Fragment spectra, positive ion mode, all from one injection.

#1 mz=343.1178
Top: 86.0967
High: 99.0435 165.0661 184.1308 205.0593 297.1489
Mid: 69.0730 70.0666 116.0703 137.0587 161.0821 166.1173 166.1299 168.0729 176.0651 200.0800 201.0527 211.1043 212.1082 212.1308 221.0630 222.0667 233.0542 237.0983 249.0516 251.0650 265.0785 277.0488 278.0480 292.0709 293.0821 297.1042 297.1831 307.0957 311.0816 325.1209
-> Fragments with one fitting formula: 116.0703 C5H10NO2+, 86.0967 C5H12N+. Eluted at 15.6 min.

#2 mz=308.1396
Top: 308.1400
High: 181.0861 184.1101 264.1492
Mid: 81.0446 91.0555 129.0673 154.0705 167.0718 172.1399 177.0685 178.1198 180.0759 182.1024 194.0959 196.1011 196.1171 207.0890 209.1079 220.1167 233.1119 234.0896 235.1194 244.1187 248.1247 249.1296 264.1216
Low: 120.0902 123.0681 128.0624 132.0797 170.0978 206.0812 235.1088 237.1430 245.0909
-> Mass differences fit CO2 to 264.1492. Fragments with one fitting formula: 170.0978 C12H12N+, 81.0446 C4H5N2+. Eluted at 15.6 min.

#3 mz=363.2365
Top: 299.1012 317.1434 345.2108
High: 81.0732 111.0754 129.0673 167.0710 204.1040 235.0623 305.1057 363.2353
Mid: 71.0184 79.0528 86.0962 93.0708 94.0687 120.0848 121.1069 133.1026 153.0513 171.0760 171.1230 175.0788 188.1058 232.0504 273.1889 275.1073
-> Fragments with one fitting formula: 93.0708 C7H9+, 86.0962 C5H12N+. Eluted at 15.6 min.

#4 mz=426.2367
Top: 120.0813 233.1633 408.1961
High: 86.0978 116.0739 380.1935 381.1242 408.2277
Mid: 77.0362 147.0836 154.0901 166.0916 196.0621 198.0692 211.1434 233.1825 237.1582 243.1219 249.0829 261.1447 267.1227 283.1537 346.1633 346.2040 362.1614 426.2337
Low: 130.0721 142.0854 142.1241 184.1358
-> Mass differences fit H2O to 408.2277. Fragments with one fitting formula: 120.0813 C8H10N+. Eluted at 15.6 min.

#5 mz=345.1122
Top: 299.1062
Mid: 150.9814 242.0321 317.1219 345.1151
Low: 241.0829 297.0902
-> Mass differences fit CH2O2 to 299.1062. Tentative formulas, best first: C14H21N2O6S+ 0.10. Eluted at 15.7 min.

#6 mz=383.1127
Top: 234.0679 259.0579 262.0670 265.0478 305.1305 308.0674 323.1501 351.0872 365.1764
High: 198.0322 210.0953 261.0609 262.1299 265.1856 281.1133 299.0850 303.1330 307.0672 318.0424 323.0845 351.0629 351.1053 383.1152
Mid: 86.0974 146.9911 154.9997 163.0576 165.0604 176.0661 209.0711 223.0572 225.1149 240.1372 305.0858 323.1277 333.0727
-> Mass differences fit CH4O to 351.0872. Fragments with one fitting formula: 86.0974 C5H12N+. Eluted at 15.7 min.

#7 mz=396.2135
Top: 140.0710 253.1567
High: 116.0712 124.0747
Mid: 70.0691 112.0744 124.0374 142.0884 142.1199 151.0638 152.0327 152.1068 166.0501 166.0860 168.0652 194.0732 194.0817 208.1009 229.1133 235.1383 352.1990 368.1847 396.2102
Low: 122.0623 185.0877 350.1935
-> Mass differences fit C2H4 to 368.1847. Fragments with one fitting formula: 116.0712 C5H10NO2+. Tentative formulas, best first: C17H35NO7P+ 0.27. Eluted at 15.7 min.

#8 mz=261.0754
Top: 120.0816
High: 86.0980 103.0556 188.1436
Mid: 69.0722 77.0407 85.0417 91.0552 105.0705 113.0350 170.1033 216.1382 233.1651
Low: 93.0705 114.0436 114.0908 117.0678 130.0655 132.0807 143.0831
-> Fragments with one fitting formula: 170.1033 C6H12N5O+, 105.0705 C8H9+, 91.0552 C7H7+. Eluted at 15.7 min.

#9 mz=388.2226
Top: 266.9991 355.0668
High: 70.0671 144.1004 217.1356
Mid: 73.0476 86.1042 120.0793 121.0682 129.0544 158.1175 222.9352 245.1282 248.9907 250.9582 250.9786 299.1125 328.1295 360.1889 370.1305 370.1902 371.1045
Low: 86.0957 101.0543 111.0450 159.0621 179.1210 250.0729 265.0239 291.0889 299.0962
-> C21H30N3O4+; most likely C21H29N3O4 as [M+H]+. No structure assigned. Some main peaks are unassigned, so the spectrum may be mixed. Eluted at 15.7 min.

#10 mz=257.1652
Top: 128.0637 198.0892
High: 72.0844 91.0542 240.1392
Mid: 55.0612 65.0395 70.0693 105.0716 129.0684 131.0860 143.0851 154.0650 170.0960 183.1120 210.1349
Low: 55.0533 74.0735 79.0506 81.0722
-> C16H21N2O+; most likely C16H20N2O as [M+H]+. No structure assigned. Some main peaks are unassigned, so the spectrum may be mixed. Eluted at 15.7 min.

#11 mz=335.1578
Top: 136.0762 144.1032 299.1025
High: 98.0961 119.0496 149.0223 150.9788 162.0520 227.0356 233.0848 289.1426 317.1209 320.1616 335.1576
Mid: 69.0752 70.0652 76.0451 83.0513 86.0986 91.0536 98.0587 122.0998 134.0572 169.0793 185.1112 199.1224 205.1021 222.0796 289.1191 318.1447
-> Fragments with one fitting formula: 144.1032 C7H14NO2+, 98.0961 C6H12N+, 70.0652 C4H8N+. Eluted at 15.7 min.

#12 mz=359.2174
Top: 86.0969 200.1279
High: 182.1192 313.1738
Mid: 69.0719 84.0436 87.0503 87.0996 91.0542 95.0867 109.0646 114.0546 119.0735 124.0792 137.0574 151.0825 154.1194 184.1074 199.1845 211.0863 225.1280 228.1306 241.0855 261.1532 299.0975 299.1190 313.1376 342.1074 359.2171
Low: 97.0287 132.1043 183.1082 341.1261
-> Best ion formula, uncertain: C17H31N2O6+. Eluted at 15.7 min.
Assigned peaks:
- 84.0436 = C4H6NO+
- 86.0969 = C5H12N+
- 91.0542 = C7H7+
- 95.0867 = C7H11+
- 109.0646 = C7H9O+
- 114.0546 = C5H8NO2+
- 200.1279 = C10H18NO3+
- 225.1280 = C16H17O+
- 359.2171 = C17H31N2O6+ precursor

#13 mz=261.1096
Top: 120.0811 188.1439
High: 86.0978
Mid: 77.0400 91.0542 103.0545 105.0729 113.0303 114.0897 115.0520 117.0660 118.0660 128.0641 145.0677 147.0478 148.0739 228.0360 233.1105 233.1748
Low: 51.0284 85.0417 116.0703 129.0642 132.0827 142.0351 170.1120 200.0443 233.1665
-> Fragments with one fitting formula: 120.0811 C8H10N+, 103.0545 C8H7+, 91.0542 C7H7+. Eluted at 15.7 min.

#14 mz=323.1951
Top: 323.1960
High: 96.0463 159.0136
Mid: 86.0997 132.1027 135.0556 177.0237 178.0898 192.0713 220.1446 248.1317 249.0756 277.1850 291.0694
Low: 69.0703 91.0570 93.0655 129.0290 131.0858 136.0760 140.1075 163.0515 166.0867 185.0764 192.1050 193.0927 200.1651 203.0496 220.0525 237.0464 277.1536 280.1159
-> Best ion formula, uncertain: C15H28N2NaO4+. This spectrum alone may not be enough to confirm it. Some main peaks are unassigned, so the spectrum may be mixed. Eluted at 15.7 min.

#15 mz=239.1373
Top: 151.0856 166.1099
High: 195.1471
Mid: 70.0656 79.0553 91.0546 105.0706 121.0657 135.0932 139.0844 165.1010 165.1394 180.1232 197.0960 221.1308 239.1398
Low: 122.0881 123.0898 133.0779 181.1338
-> Best ion formula, uncertain: C12H19N2O3+. This spectrum alone may not be enough to confirm it. Eluted at 15.8 min.

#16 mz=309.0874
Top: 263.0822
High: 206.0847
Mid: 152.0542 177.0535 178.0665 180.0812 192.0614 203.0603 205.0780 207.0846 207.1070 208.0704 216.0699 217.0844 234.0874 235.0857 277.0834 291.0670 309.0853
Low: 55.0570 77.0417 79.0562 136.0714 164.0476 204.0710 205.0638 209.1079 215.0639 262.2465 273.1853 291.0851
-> Best ion formula, uncertain: C17H14ClN4+. This spectrum alone may not be enough to confirm it. Eluted at 15.8 min.

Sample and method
Source given for the study: vinegar
Mass spectrometer: Agilent 5977B,  TripleTOF5600
Sample metadata: material: commercial vinegar
Project: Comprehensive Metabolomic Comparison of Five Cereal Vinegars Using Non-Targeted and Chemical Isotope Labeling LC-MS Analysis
